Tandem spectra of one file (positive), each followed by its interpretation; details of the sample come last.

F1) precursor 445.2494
86.097; I=100 (C5H12N+)
87.056; I=10 (C3H7N2O+)
88.039; I=8 (C3H6NO2+)
106.050; I=24 (C3H8NO3+)
110.072; I=8
120.080; I=11 (C8H10N+)
136.073; I=12
219.134; I=32
234.126; I=21 (C14H18O3+•)
235.133; I=8 (C14H19O3+)
262.122; I=9 (C18H16NO+ loss of C10H17NO2)
378.725; I=8
392.722; I=10
393.223; I=7
418.219; I=11
428.230; I=7
436.753; I=8
445.255; I=15
-> Best ion formula, uncertain: C28H33N2O3+. This scan alone may not settle the call. Estimated probability 0.80. RT 3.0 min.

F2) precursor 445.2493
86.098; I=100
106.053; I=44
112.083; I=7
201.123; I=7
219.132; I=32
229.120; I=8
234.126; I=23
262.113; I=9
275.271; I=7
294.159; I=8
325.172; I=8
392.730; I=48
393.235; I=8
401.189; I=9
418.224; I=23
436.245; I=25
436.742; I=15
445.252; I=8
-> Best ion formula, uncertain: C28H33N2O3+. RT 3.0 min.

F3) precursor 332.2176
84.080; I=3
86.097; I=22 (C5H12N+)
87.057; I=6
112.090; I=6
120.080; I=38 (C8H10N+)
128.106; I=4 (C7H14NO+)
129.104; I=16
132.102; I=5 (C6H14NO2+)
173.129; I=100 (C8H17N2O2+ loss of C7H13NO3)
174.132; I=14
183.089; I=4
201.124; I=59 (C9H17N2O3+ loss of C6H13NO2)
202.125; I=8
208.156; I=4
233.005; I=4
238.135; I=3
312.203; I=3
332.218; I=5 (precursor)
-> Ion C15H30N3O5+, likely [M+H]+ of C15H29N3O5; structure open. This scan alone may not settle the call. Estimated probability 0.72. RT 3.0 min.
Ranked candidates for C15H29N3O5 [M+H]+: 0.16 Ser-Ile-Ile, CCC(C)C(NC(=O)C(NC(=O)C(N)CO)C(C)CC)C(=O)O | 0.14 Ser-Leu-Leu, CC(C)CC(NC(=O)C(CC(C)C)NC(=O)C(N)CO)C(=O)O | 0.07 Ser-Ile-Leu, CCC(C)C(NC(=O)C(N)CO)C(=O)NC(CC(C)C)C(=O)O | 0.06 Thr-Val-Leu, CC(C)CC(NC(=O)C(NC(=O)C(N)C(C)O)C(C)C)C(=O)O | 0.06 Ser-Leu-Ile, CCC(C)C(NC(=O)C(CC(C)C)NC(=O)C(N)CO)C(=O)O | 0.51 other

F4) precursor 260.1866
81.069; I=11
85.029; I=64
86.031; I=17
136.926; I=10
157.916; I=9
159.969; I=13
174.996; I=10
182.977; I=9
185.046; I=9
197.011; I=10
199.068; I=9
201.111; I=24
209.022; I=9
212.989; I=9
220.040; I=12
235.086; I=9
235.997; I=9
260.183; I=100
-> No confident match or formula. RT 3.1 min.

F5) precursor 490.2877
86.096; I=46 (C5H12N+)
103.040; I=17
131.080; I=34
173.128; I=36 (C8H17N2O2+)
201.125; I=20 (C9H17N2O3+)
228.098; I=36 (C9H14N3O4+)
229.159; I=39 (C16H21O+)
245.190; I=20 (C17H25O+)
246.109; I=30 (C9H16N3O5+)
331.200; I=26
332.220; I=41
333.219; I=23 (C19H29N2O3+ loss of C2H11N3O5)
341.186; I=100 (C20H25N2O3+ loss of CH15N3O5)
359.191; I=37
412.009; I=18
472.282; I=27
488.559; I=19
490.282; I=49 (precursor)
-> Best ion formula, uncertain: C21H40N5O8+. Estimated probability 0.78. RT 3.1 min.

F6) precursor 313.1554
103.054; I=3
120.081; I=100 (C8H10N+ loss of C10H11NO3)
121.083; I=9
166.087; I=10 (C9H12NO2+ loss of C9H9NO)
167.091; I=3
313.155; I=24 (precursor)
-> Ion C18H21N2O3+, likely [M+H]+ of C18H20N2O3; structure open. This scan alone may not settle the call. Estimated probability 0.90. RT 3.1 min.
Ranked candidates for C18H20N2O3 [M+H]+: 0.32 Phe-Phe, NC(Cc1ccccc1)C(=O)NC(Cc1ccccc1)C(=O)O | 0.07 3-phenyl-2-(2-phenylethylcarbamoylamino)propanoic acid, O=C(NCCc1ccccc1)NC(Cc1ccccc1)C(=O)O | 0.03 Cc1ccc(NC(=O)NC(Cc2ccccc2)C(=O)O)cc1C | 0.58 other

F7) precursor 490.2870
86.096; I=49 (C5H12N+)
131.083; I=42
136.073; I=20
159.079; I=35 (C9H9N3+•)
173.127; I=79
228.103; I=37 (C14H14NO2+)
245.185; I=65 (C12H25N2O3+)
246.108; I=100 (C9H16N3O5+)
260.163; I=16 (C14H20N4O+•)
313.187; I=26
314.188; I=24
331.194; I=36
332.222; I=17
341.183; I=88
359.195; I=89
433.107; I=19
472.277; I=63 (C21H38N5O7+ loss of H2O)
490.287; I=100 (precursor)
-> Best ion formula, uncertain: C21H40N5O8+. Estimated probability 0.76. RT 3.1 min.
Ranked candidates for C21H39N5O8 [M+H]+: 0.06 CC(C)CC(NC(=O)C(CC(C)C)NC(=O)C(CO)NC(=O)C(C)NC(=O)C(N)CO)C(=O)O | 0.05 CCC(C)C(NC(=O)C(CO)NC(=O)C(C)NC(=O)C(NC(=O)C(N)CO)C(C)CC)C(=O)O | 0.04 CCC(C)C(NC(=O)C(C)NC(=O)C(CO)NC(=O)C(N)CO)C(=O)NC(CC(C)C)C(=O)O (in silico) | 0.03 CCC(C)C(NC(=O)C(CO)NC(=O)C(NC(=O)CN)C(C)O)C(=O)NC(CC(C)C)C(=O)O (in silico) | 0.82 other

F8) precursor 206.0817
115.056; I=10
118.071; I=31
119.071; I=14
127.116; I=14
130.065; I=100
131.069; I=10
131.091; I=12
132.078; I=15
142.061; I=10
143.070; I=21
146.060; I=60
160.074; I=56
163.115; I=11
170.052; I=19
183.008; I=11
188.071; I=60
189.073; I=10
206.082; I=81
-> [M+H]+ of C11H11NO3; probably Indolelactic acid, O=C(O)C(O)Cc1c[nH]c2ccccc12 or a near isomer. RT 3.1 min.

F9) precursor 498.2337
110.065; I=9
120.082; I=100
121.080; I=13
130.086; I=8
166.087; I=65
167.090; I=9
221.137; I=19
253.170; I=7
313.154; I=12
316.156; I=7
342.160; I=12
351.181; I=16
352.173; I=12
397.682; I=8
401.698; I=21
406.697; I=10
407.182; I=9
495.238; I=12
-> Low-mass fragments fit 166.087 C9H12NO2+, 120.082 C8H10N+. Commonly read as 120.082 (phenylalanine immonium), though other structures fit. RT 3.1 min.

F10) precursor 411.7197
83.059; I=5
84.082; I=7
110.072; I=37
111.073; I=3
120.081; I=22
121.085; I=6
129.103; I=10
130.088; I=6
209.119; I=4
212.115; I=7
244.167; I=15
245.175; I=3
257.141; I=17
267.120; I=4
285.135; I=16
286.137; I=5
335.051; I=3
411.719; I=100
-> Low-mass fragments fit 129.103 C6H13N2O+, 120.081 C8H10N+. Commonly read as 120.081 (phenylalanine immonium), though other structures fit. RT 3.2 min.

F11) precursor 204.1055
81.069; I=4
83.087; I=4
84.960; I=7
100.112; I=27 (C6H14N+ loss of C3H4O2S)
105.003; I=8
115.055; I=5
118.068; I=5 (C5H12NS+ loss of C4H6O2)
130.059; I=4
141.958; I=3
146.060; I=4
158.101; I=13 (C8H16NS+ loss of CH2O2)
159.107; I=4
160.112; I=4
170.061; I=6
181.063; I=5
186.954; I=4
187.079; I=43 (C9H15O2S+ loss of NH3)
204.105; I=100 (precursor)
-> Ion C9H18NO2S+, likely [M+H]+ of C9H17NO2S; structure open. This scan alone may not settle the call. Estimated probability 0.93. RT 3.2 min.
Ranked candidates for C9H17NO2S [M+H]+: 0.24 2-pentyl-1,3-thiazolidine-4-carboxylic acid, CCCCCC1NC(C(=O)O)CS1 | 0.11 2-pentan-2-yl-1,3-thiazolidine-4-carboxylic acid, CCCC(C)C1NC(C(=O)O)CS1 | 0.03 CC(C)CCC1NC(C(=O)O)CS1 (in silico) | 0.62 other

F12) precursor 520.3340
89.060; I=42 (C4H9O2+)
102.055; I=6
130.986; I=5
132.104; I=5
133.086; I=44 (C6H13O3+)
177.115; I=23 (C11H15NO+•)
195.078; I=6
221.142; I=9
438.199; I=4
451.487; I=4
459.288; I=6
484.951; I=5
498.494; I=10
498.994; I=4
503.307; I=100 (C22H47O12+ loss of NH3)
504.314; I=33
507.506; I=18
520.333; I=82 (precursor)
-> Composition C22H50NO12+; not identified further. This scan alone may not settle the call. Estimated probability 0.97. RT 3.2 min.

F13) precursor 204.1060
79.055; I=7
83.084; I=5
85.967; I=5
95.021; I=6
98.976; I=7
100.113; I=22 (C6H14N+ loss of C3H4O2S)
105.000; I=5 (C3H5O2S+ loss of C6H13N)
111.109; I=6
115.059; I=15
118.068; I=5 (C5H12NS+ loss of C4H6O2)
138.053; I=5
141.072; I=13
158.100; I=19 (C8H16NS+ loss of CH2O2)
159.101; I=9
179.005; I=6
187.079; I=67 (C9H15O2S+ loss of NH3)
188.085; I=15
204.106; I=100 (precursor)
-> Best ion formula, uncertain: C9H18NO2S+. Estimated probability 0.53. RT 3.2 min.

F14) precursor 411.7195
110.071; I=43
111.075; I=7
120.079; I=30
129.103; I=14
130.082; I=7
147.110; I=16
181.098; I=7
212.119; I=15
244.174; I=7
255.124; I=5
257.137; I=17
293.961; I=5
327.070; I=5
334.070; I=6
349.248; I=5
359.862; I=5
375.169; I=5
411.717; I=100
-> Low-mass fragments fit 129.103 C6H13N2O+, 110.071 C5H8N3+. Commonly read as 110.071 (histidine immonium), though other structures fit. RT 3.2 min.

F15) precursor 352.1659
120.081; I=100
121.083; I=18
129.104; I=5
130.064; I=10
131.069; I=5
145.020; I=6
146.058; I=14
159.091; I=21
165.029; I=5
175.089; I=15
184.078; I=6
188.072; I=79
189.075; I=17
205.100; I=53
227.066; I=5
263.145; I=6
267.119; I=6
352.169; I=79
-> Low-mass fragments fit 165.029 C7H5N2O3+, 120.081 C8H10N+. Commonly read as 120.081 (phenylalanine immonium), though other structures fit. RT 3.2 min.

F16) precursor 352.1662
120.081; I=100 (C8H10N+)
121.084; I=3
130.060; I=5
132.080; I=6
132.101; I=5 (C6H14NO2+)
133.087; I=3
146.061; I=10
159.091; I=7
160.077; I=2
170.055; I=2
175.092; I=3
188.072; I=35 (C11H10NO2+ loss of C9H12N2O)
189.074; I=4
205.100; I=44
206.059; I=3
206.098; I=10
334.156; I=3
352.166; I=57 (precursor)
-> [M+H]+ of C20H21N3O3; a weak lead is H-phe-trp-oh, NC(Cc1ccccc1)C(=O)NC(Cc1c[nH]c2ccccc12)C(=O)O or something close to it. This scan alone may not settle the call. Estimated probability 0.69. RT 3.3 min.
Ranked candidates for C20H21N3O3 [M+H]+: 0.43 H-phe-trp-oh, NC(Cc1ccccc1)C(=O)NC(Cc1c[nH]c2ccccc12)C(=O)O | 0.57 other

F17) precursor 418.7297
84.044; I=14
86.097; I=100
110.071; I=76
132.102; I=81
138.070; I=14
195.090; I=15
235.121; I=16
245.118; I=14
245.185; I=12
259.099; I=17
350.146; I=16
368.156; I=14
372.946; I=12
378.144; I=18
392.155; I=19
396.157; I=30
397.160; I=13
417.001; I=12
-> Low-mass fragments fit 132.102 C6H14NO2+, 110.071 C5H8N3+, 86.097 C5H12N+. Commonly read as 110.071 (histidine immonium), 86.097 (leucine or isoleucine immonium), though other structures fit. RT 3.3 min.

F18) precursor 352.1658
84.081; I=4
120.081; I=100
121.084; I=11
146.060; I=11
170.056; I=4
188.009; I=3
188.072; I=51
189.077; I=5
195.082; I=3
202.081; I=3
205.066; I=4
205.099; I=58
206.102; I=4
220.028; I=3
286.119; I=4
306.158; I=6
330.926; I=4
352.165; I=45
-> Composition C20H22N3O3+; not identified further. This scan alone may not settle the call. RT 3.3 min.

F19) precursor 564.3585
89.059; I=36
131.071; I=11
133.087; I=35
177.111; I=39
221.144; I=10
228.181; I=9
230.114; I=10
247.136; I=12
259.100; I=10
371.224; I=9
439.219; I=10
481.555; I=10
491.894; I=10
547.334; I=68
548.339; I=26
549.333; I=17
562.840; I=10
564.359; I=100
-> [M+NH4]+ of C24H50O13, probably dodecaethylene glycol, OCCOCCOCCOCCOCCOCCOCCOCCOCCOCCOCCOCCO. RT 3.3 min.

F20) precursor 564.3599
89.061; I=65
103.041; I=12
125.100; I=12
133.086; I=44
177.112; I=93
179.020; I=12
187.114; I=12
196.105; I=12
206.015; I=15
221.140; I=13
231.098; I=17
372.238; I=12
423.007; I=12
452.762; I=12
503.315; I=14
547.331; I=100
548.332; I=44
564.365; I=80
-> Low-mass fragments fit 133.086 C6H13O3+. Commonly read as 133.086 (polyethylene glycol unit), though other structures fit. RT 3.3 min.

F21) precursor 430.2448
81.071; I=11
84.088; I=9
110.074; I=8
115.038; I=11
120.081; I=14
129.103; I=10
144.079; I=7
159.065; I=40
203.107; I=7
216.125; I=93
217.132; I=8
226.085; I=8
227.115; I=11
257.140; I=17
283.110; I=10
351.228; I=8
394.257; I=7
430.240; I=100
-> Low-mass fragments fit 129.103 C6H13N2O+, 120.081 C8H10N+. Commonly read as 120.081 (phenylalanine immonium), though other structures fit. RT 3.3 min.

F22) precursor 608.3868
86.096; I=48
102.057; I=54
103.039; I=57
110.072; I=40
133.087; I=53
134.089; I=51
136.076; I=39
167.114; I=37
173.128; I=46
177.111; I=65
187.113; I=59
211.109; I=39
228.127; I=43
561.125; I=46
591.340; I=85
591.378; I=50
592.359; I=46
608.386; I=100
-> Best ion formula, uncertain: C26H58NO14+. This scan alone may not settle the call. RT 3.3 min.

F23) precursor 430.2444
120.080; I=9 (C8H10N+)
123.115; I=14
130.088; I=6
159.066; I=12 (C7H11O4+)
176.086; I=5
194.077; I=5
203.116; I=5
211.099; I=5
216.124; I=93 (C10H18NO4+)
217.128; I=12
323.174; I=5
331.079; I=6
335.168; I=5
351.229; I=5
352.109; I=7
360.125; I=5
427.909; I=6
430.244; I=100 (precursor)
-> Best ion formula, uncertain: C21H36NO8+. This scan alone may not settle the call. Estimated probability 0.75. RT 3.3 min.

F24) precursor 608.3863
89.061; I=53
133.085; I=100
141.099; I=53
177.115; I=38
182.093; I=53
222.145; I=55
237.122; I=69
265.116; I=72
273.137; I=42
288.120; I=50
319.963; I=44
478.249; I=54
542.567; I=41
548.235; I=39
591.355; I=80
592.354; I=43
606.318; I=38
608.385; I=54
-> Best ion formula, uncertain: C26H58NO14+. RT 3.4 min.

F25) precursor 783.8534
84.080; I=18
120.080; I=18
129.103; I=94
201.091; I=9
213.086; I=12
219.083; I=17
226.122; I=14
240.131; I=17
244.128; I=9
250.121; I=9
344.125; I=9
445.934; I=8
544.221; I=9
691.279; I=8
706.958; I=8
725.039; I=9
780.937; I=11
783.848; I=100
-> Low-mass fragments fit 120.080 C8H10N+. Commonly read as 120.080 (phenylalanine immonium), though other structures fit. RT 3.4 min.

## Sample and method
Organism or sample type: Homo sapiens
MS platform: maXis 4G
Preparation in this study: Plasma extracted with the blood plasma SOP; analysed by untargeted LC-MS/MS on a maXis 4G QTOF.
Clinical group: healthy
Material: blood plasma
Study: Nobel twin study blood plasma
MassIVE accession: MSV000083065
